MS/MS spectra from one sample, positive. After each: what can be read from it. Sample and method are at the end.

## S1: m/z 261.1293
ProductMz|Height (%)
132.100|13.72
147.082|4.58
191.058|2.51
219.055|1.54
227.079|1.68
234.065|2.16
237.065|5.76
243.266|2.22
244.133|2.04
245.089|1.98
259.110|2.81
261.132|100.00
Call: Tentative composition C10H22NaO6+. This ion alone may not settle the call. Retention time: 1.3 min.

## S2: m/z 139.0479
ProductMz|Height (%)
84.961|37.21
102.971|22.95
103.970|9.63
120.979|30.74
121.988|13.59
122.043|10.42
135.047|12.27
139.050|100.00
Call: Reads as inorganic or metal-containing ion. Retention time: 1.6 min.

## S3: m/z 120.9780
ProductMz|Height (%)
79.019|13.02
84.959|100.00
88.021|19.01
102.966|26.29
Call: Reads as inorganic or metal-containing ion. This scan alone may not settle the call. Retention time: 1.2 min.

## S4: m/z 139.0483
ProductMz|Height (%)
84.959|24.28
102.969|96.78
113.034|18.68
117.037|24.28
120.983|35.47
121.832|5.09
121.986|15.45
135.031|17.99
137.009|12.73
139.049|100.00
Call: Reads as inorganic or metal-containing ion. This scan alone may not settle the call. Retention time: 1.6 min.

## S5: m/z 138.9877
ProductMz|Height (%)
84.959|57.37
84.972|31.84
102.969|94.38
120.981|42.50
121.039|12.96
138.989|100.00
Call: Reads as inorganic or metal-containing ion. This scan alone may not settle the call. Retention time: 1.2 min.

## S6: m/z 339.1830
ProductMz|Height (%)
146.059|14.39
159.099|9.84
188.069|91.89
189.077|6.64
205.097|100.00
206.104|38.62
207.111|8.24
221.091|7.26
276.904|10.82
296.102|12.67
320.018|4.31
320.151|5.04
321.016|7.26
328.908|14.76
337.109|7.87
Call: Candidate ion formulas, none certain: C19H23N4O2+, score 0.14. Retention time: 1.1 min.

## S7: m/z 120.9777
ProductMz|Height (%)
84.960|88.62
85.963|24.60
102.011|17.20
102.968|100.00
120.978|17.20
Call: Reads as inorganic or metal-containing ion. Retention time: 1.1 min.

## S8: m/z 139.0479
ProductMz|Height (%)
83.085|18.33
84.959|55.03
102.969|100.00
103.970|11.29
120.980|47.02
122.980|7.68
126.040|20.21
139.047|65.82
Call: Reads as inorganic or metal-containing ion. Retention time: 1.6 min.

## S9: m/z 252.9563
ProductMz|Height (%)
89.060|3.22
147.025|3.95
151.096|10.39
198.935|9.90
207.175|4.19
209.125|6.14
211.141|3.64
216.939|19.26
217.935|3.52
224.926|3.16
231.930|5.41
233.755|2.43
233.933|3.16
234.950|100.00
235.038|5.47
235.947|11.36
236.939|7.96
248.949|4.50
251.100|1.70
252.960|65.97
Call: Reads as inorganic or metal-containing ion. Retention time: 1.3 min.

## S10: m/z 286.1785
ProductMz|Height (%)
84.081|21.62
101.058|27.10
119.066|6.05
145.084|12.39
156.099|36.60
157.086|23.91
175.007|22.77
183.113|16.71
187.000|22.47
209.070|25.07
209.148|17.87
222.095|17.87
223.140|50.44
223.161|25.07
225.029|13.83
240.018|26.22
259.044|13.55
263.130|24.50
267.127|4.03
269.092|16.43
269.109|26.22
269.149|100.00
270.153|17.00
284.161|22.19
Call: Tentative composition C18H24NO2+. This scan alone may not settle the call. Some main peaks are unassigned, so the spectrum may be mixed. Retention time: 1.1 min.

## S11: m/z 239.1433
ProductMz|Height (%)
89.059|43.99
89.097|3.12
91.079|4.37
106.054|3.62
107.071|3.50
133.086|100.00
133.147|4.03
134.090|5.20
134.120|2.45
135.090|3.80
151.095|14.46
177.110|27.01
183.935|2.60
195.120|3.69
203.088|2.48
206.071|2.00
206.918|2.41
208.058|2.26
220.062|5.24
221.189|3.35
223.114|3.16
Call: Candidate ion formulas, none certain: C10H24O4P+, score 0.10. By mass alone: 89.059 C4H9O2+. Possible markers: 89.059 (polyethylene glycol unit). Retention time: 1.4 min.

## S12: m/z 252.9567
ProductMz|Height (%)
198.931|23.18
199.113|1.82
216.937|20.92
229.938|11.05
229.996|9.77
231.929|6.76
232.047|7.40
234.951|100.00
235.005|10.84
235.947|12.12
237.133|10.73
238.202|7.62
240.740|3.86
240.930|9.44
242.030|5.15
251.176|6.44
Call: Reads as inorganic or metal-containing ion. Retention time: 1.5 min.

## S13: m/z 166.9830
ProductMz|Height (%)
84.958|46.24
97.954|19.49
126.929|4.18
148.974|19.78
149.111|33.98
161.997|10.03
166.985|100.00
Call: Reads as inorganic or metal-containing ion. This scan alone may not settle the call. Retention time: 1.3 min.

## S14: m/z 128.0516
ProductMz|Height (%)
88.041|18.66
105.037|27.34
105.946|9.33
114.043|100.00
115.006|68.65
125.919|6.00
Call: Tentative composition C6H10NS+. This scan alone may not settle the call. Some main peaks are unassigned, so the spectrum may be mixed. Retention time: 1.1 min.

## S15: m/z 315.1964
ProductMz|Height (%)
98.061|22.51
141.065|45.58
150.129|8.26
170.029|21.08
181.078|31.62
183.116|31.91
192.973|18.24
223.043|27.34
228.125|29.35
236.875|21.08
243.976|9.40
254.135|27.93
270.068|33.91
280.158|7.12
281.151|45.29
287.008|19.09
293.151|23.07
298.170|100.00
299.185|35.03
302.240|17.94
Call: Neutral losses: NH3 to 298.170. By mass alone: 150.129 C10H16N+. Retention time: 1.1 min.

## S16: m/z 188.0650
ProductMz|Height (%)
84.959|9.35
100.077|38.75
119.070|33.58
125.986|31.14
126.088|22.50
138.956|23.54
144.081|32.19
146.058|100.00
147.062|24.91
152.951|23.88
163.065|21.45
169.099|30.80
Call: By mass alone: 119.070 C5H11O3+. Retention time: 1.1 min.

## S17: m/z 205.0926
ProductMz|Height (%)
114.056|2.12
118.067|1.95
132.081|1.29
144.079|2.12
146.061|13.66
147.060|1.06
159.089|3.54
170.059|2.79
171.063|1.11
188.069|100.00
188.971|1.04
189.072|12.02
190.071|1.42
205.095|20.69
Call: Candidate ion formulas, none certain: C9H12F3N2+, score 0.20; C9H14N2NaO2+, score 0.16. Retention time: 1.1 min.

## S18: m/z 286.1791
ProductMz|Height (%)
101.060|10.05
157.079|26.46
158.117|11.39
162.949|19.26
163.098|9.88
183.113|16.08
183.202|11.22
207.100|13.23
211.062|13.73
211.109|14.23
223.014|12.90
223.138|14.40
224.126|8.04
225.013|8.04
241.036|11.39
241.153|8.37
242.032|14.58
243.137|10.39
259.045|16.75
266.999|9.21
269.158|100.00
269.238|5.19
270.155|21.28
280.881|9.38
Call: Tentative composition C18H24NO2+. This scan alone may not settle the call. Some main peaks are unassigned, so the spectrum may be mixed. Retention time: 1.1 min.

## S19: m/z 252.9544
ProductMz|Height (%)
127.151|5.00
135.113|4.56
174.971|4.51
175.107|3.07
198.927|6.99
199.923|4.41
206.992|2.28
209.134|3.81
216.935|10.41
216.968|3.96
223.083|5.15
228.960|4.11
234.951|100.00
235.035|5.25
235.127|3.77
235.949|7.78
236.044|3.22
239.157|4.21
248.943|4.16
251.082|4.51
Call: Reads as inorganic or metal-containing ion. Retention time: 1.6 min.

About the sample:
Organism: Homo sapiens
MS platform: maXis
Study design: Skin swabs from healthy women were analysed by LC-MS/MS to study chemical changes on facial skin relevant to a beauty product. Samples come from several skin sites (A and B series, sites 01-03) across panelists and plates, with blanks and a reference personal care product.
This injection: clinical group: healthy; extract: ethanol-water 1:1; material: facial skin swab; method: C18 reverse phase, ESI positive, maXis
Data set: Shiseido skin samples
Tags: skin, beauty products
